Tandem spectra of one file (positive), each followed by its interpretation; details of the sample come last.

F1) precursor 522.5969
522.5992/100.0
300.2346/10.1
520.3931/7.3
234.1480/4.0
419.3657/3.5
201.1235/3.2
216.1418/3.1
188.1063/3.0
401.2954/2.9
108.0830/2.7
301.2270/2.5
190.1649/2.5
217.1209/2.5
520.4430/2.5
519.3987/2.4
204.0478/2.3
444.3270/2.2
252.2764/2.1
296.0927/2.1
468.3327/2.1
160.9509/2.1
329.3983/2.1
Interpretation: Tentative composition C36H76N+. A better scan would help confirm this. Retention time: 12.4 min.

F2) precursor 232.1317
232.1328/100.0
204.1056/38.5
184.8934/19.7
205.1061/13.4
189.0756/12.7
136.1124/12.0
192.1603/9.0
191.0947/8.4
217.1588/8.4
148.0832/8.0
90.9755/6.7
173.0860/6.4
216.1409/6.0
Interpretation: Composition C14H18NO2+; not identified further. A better scan would help confirm this. Retention time: 14.5 min.

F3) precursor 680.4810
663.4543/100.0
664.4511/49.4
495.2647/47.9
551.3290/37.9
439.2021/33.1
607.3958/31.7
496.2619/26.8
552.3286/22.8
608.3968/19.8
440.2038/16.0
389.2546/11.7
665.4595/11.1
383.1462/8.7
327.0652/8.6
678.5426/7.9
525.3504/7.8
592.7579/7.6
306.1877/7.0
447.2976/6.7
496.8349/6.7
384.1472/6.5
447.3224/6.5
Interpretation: Tentative composition C42H67NO4P+. Class: Organic phosphoric acids and derivatives. Estimated probability 0.83. Retention time: 14.6 min.
Assigned peaks: 664.4511 C41H63NO4P+ loss of CH4; 663.4543 C42H64O4P+ loss of NH3; 607.3958 C38H56O4P+ loss of C4H11N; 552.3286 C33H47NO4P+; 551.3290 C34H48O4P+; 525.3504 C33H50O3P+; 496.2619 C29H39NO4P+; 495.2647 C30H40O4P+; 439.2021 C26H32O4P+; 306.1877 C21H24NO+

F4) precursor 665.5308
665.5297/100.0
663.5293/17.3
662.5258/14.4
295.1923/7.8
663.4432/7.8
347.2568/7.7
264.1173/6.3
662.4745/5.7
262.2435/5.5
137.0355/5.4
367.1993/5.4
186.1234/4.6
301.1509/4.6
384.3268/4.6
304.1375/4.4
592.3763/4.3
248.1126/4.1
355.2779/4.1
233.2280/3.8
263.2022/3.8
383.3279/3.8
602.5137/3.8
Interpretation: No annotation. Retention time: 13.7 min.

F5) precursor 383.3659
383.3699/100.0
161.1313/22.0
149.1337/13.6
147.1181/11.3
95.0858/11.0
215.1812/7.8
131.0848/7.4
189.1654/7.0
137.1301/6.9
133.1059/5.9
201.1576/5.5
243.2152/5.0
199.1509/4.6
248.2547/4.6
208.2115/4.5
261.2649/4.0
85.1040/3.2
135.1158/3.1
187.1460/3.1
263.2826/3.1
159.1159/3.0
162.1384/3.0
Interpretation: Tentative composition C28H47+. Retention time: 13.6 min.

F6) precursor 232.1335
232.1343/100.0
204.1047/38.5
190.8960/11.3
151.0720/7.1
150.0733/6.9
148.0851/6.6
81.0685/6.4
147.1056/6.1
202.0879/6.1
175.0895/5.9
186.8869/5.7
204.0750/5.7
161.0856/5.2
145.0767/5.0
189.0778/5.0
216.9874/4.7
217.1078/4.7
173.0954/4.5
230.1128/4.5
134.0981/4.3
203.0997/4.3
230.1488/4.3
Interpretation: Likely formula C14H17NO2 ([M+H]+, ion C14H18NO2+). Retention time: 12.3 min.

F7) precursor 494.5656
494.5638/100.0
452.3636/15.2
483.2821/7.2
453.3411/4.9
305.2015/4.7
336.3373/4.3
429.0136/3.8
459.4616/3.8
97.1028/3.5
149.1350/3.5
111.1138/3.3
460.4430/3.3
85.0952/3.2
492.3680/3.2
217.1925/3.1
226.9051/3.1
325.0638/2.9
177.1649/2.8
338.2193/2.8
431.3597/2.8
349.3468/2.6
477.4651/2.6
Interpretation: Small ions: 97.1028 C7H13+. Retention time: 13.5 min.

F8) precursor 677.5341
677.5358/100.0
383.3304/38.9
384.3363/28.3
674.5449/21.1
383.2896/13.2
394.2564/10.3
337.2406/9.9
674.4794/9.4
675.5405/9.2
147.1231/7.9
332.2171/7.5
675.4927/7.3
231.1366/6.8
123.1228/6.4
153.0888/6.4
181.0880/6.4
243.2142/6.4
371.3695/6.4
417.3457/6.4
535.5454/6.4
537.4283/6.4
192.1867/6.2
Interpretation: Small ions: 147.1231 C5H15N4O+. Retention time: 13.6 min.

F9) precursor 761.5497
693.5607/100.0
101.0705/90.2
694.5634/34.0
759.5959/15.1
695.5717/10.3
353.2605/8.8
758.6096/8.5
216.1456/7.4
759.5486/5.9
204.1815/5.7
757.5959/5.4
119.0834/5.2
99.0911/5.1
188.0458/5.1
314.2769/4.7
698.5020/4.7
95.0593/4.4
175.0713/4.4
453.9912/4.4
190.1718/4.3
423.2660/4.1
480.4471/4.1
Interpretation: Small ions: 101.0705 C4H9N2O+, 99.0911 C5H11N2+. Retention time: 14.5 min.

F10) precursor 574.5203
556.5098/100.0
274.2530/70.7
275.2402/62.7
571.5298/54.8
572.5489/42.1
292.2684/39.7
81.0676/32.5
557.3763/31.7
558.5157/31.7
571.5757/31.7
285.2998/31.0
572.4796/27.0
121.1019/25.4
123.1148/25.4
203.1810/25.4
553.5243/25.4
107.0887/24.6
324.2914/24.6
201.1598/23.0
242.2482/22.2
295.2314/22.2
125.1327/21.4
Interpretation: Composition C37H68NO3+; not identified further. Much of the strong signal is not assigned to this ion. Retention time: 13.3 min.

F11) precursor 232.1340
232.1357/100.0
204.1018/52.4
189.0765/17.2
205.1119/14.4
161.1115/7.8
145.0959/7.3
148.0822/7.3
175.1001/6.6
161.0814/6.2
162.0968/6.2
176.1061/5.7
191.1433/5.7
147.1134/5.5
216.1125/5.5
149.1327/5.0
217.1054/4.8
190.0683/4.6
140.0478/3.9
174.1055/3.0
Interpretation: Likely formula C14H17NO2 ([M+H]+, ion C14H18NO2+). Estimated probability 0.81. Retention time: 13.0 min.
Assigned peaks: 232.1357 C14H18NO2+ (precursor); 204.1018 C12H14NO2+ loss of C2H4; 176.1061 C11H14NO+ loss of C3H4O; 149.1327 C11H17+ loss of C3HNO2

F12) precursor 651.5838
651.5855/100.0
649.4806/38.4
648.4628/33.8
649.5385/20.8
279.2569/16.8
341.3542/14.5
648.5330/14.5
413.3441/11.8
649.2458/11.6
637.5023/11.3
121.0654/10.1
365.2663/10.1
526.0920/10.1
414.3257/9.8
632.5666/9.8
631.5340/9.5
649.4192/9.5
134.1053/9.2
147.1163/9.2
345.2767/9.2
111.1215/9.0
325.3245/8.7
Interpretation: Not annotated. Retention time: 13.3 min.

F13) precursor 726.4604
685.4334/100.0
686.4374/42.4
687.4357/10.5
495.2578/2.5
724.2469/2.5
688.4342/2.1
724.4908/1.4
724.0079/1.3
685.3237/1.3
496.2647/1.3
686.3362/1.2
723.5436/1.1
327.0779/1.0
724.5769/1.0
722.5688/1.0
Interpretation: Tentative formulas, best first: C42H64NO9+ (score 0.10, explains 66%). Retention time: 14.5 min.

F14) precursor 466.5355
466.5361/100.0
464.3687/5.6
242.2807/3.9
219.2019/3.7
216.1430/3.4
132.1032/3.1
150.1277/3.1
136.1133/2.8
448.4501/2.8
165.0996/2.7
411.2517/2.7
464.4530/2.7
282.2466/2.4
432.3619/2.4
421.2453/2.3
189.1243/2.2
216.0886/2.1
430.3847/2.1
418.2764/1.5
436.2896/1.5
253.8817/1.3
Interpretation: Small ions: 136.1133 C9H14N+, 132.1032 C6H14NO2+. Retention time: 12.9 min.

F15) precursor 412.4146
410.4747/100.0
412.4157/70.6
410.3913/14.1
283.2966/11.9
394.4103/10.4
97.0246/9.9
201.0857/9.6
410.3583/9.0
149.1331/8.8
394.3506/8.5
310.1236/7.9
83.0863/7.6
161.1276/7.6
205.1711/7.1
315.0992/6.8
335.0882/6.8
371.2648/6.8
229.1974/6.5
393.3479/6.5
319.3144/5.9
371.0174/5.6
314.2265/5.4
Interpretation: Tentative composition C26H54NO2+. A better scan would help confirm this. Retention time: 12.7 min.

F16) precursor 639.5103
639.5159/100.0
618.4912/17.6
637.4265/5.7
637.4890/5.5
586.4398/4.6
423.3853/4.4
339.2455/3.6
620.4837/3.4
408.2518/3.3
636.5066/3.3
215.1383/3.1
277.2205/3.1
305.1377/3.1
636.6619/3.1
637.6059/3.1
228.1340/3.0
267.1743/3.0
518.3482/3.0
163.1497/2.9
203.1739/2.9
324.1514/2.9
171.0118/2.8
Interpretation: Small ions: 163.1497 C12H19+. Retention time: 13.5 min.

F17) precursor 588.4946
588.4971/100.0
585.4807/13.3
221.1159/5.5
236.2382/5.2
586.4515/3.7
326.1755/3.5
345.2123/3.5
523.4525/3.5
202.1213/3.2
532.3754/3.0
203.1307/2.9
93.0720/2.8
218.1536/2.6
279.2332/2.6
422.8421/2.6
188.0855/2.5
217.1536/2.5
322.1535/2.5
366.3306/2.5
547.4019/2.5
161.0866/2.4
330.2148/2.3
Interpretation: Composition C35H67NNaO4+; not identified further. This ion alone may not settle the call. Retention time: 13.3 min.

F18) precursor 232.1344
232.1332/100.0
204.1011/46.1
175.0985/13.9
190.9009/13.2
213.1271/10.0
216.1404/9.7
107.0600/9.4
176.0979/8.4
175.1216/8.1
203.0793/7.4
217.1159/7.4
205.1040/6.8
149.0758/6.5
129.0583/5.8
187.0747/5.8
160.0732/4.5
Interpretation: Tentative formulas, best first: C14H18NO2+ (score 0.79, explains 39%). The first would be C14H17NO2 as [M+H]+. Under C14H18NO2+: peaks explained: 204.1011 C12H14NO2+, 187.0747 C12H11O2+. Retention time: 13.8 min.

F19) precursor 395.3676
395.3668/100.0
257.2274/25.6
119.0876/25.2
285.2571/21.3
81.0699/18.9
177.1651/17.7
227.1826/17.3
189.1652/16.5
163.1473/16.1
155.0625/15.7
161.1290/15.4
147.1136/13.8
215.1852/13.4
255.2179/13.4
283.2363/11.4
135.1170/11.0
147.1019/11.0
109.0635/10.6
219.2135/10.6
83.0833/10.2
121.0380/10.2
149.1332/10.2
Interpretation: Tentative composition C29H47+. Retention time: 13.3 min.

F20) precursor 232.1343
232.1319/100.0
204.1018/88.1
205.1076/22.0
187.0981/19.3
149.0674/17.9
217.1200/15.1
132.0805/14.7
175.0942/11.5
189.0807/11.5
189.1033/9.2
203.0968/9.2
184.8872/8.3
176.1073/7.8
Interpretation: Likely formula C14H17NO2 ([M+H]+, ion C14H18NO2+). Estimated probability 0.88. Retention time: 14.4 min.
Assigned peaks: 232.1319 C14H18NO2+ (precursor); 204.1018 C12H14NO2+ loss of C2H4; 176.1073 C11H14NO+ loss of C3H4O; 132.0805 C9H10N+

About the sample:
Species: Mus musculus
Mass spectrometer: maXis
Preparation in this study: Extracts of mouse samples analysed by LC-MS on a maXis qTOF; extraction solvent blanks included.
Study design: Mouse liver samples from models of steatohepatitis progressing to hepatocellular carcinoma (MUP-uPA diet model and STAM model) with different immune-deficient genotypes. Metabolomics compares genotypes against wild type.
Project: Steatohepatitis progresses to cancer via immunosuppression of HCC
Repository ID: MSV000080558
